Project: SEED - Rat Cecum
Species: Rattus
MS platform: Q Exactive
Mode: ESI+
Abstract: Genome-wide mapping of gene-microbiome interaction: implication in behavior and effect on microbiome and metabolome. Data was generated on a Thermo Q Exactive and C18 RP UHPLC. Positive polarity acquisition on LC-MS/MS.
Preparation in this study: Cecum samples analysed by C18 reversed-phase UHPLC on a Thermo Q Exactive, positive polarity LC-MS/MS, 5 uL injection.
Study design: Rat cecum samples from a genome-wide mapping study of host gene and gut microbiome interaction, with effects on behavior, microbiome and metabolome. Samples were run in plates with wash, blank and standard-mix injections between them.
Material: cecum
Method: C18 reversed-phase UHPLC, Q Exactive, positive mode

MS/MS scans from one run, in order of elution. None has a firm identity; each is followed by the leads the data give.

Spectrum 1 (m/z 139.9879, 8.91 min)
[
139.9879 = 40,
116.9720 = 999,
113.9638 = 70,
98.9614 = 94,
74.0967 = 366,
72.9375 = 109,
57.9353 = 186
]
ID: Likely inorganic or metal-containing ion. This scan alone may not settle the call.

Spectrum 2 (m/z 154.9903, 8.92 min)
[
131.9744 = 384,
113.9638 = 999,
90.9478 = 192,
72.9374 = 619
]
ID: Likely inorganic or metal-containing ion.

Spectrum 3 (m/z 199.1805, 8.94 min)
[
199.1806 = 199 = C11H23N2O+ precursor,
158.9868 = 47,
158.1542 = 56 = C9H20NO+ (loss of C2H3N),
146.1793 = 46,
135.9703 = 235,
117.9594 = 693,
115.9641 = 187,
112.0554 = 43,
100.0757 = 285 = C5H10NO+ (loss of C6H13N),
96.8756 = 42,
90.9768 = 50,
74.0967 = 999 = C4H12N+
]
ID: C11H23N2O+; most likely C11H22N2O as [M+H]+. No structure assigned. Class: Organic carbonic acids and derivatives.
Possible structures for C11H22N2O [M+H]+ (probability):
  3-cyclohexyl-1,1-diethylurea, CCN(CC)C(=O)NC1CCCCC1 (0.49)
  none of these (0.51)

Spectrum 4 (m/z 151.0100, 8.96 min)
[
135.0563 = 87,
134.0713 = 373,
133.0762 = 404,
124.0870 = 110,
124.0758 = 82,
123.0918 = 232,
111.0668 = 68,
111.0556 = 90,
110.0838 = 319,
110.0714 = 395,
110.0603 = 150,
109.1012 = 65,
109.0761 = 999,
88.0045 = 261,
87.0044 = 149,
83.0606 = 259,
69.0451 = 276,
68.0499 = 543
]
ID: Formula: undetermined. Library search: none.

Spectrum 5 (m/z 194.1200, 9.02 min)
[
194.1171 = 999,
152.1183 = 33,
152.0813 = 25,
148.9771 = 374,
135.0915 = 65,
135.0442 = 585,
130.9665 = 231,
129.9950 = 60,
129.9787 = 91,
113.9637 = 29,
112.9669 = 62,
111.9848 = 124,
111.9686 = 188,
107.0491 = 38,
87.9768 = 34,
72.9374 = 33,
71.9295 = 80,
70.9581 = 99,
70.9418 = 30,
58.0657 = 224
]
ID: C11H16NO2+; most likely C11H15NO2 as [M+H]+. No structure assigned.

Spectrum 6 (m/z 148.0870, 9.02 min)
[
148.0869 = 999 = C8H10N3+ precursor,
132.0558 = 11 = C7H6N3+ (loss of CH4),
131.0600 = 13 = C8H7N2+ (loss of NH3),
124.9672 = 13,
123.9641 = 20,
121.0759 = 42 = C7H9N2+ (loss of HCN),
121.0285 = 98,
114.0690 = 10,
108.0684 = 15 = C6H8N2+•,
108.0558 = 46 = C5H6N3+ (loss of C3H4),
107.0605 = 84 = C6H7N2+ (loss of C2H3N),
80.9477 = 21,
80.0497 = 23 = C5H6N+ (loss of C3H4N2),
65.0389 = 14 = C5H5+ (loss of C3H5N3)
]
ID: The ion is C8H10N3+.

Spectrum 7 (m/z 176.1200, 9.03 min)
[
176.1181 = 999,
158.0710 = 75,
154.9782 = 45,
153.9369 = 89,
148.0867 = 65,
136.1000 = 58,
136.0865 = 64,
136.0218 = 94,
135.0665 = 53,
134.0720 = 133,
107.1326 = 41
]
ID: Tentative composition C10H14N3+.

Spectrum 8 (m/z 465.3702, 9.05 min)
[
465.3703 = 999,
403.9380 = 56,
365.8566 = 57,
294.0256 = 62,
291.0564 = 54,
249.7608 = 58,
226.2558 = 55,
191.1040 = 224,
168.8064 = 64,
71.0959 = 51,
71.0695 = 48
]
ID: Tentative composition C30H50NaO2+.

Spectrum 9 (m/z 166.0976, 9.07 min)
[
166.0974 = 699 = C8H12N3O+ precursor,
149.0817 = 47,
149.0708 = 124 = C8H9N2O+ (loss of NH3),
148.0866 = 266 = C8H10N3+ (loss of H2O),
142.9668 = 455,
133.9746 = 55,
126.0658 = 50 = C5H8N3O+ (loss of C3H4),
125.9722 = 135,
125.9639 = 78,
125.0820 = 386,
125.0708 = 140 = C6H9N2O+ (loss of C2H3N),
124.0869 = 999 = C6H10N3+ (loss of C2H2O),
123.0915 = 69 = C7H11N2+ (loss of HNCO),
116.9720 = 169,
115.9640 = 202,
107.0602 = 53 = C6H7N2+ (loss of C2H5NO),
102.9563 = 118,
102.9482 = 57,
84.9458 = 92,
84.0444 = 56 = C4H6NO+ (loss of C4H6N2),
83.0605 = 220 = C4H7N2+ (loss of C4H5NO),
59.0608 = 48 = C2H7N2+
]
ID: C8H12N3O+; most likely C8H11N3O as [M+H]+. No structure assigned.

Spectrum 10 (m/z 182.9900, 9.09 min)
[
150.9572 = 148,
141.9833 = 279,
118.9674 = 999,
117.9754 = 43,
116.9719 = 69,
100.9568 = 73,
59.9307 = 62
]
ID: Likely inorganic or metal-containing ion.

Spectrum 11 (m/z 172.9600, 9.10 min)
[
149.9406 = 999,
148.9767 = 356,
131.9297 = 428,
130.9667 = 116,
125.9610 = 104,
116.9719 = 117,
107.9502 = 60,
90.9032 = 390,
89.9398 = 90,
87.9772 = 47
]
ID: Likely inorganic or metal-containing ion.

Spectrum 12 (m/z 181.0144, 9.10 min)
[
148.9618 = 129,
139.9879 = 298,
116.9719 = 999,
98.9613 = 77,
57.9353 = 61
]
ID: Likely inorganic or metal-containing ion.

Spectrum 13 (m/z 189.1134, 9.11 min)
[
189.1143 = 999 = C10H13N4+ precursor,
172.0871 = 208 = C10H10N3+ (loss of NH3),
149.0816 = 61 = C7H9N4+ (loss of C3H4),
149.0231 = 301,
148.0873 = 285 = C8H10N3+ (loss of C2H3N),
112.0082 = 35,
108.0555 = 43 = C5H6N3+ (loss of C5H7N),
107.0603 = 84 = C6H7N2+ (loss of C4H6N2),
52.9689 = 31
]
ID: The ion is C10H13N4+.

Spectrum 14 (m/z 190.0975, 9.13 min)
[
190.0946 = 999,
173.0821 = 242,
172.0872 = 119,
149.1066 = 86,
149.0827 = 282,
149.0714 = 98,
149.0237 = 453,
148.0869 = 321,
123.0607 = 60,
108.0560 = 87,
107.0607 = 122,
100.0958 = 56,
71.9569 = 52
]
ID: Precursor loses H2O to 172.0872, C2H2O to 148.0869. By mass alone: 172.0872 C10H10N3+, 148.0869 C8H10N3+, 108.0560 C5H6N3+, 107.0607 C6H7N2+. Formula: undetermined. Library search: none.

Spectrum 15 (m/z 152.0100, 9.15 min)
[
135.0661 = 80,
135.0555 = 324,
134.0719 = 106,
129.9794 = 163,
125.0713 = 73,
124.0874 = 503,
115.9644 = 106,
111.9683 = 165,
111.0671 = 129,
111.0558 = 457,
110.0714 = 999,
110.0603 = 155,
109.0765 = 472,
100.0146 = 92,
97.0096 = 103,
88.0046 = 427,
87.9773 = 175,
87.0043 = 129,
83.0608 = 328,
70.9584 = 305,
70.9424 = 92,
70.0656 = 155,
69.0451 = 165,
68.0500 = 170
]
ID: By mass alone: 68.0500 C4H6N+. Formula: undetermined. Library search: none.

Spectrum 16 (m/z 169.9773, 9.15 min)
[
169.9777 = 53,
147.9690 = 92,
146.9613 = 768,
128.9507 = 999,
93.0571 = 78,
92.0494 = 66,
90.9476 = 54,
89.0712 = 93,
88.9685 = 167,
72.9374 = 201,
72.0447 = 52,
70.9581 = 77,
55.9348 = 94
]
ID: Likely inorganic or metal-containing ion.
